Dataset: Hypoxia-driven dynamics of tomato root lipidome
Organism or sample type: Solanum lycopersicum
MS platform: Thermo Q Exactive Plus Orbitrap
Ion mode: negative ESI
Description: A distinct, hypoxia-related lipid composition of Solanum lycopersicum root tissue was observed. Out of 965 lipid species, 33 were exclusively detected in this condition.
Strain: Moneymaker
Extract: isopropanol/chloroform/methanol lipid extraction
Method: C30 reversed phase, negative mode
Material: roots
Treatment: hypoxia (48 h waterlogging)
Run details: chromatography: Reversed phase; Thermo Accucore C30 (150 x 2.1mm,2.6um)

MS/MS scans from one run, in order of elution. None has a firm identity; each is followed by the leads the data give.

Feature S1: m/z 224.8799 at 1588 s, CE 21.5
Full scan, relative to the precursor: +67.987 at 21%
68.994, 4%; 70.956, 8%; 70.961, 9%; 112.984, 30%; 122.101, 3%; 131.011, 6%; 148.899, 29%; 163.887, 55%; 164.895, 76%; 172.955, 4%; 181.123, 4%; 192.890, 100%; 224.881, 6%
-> Likely inorganic or metal-containing ion. (p = 0.80)

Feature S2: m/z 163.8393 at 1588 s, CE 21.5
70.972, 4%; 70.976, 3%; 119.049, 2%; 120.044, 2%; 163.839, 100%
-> Likely inorganic or metal-containing ion. (p = 0.80)

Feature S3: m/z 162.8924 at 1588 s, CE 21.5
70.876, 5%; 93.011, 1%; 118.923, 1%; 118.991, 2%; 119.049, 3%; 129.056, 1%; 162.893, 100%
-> Likely inorganic or metal-containing ion. (p = 0.80)
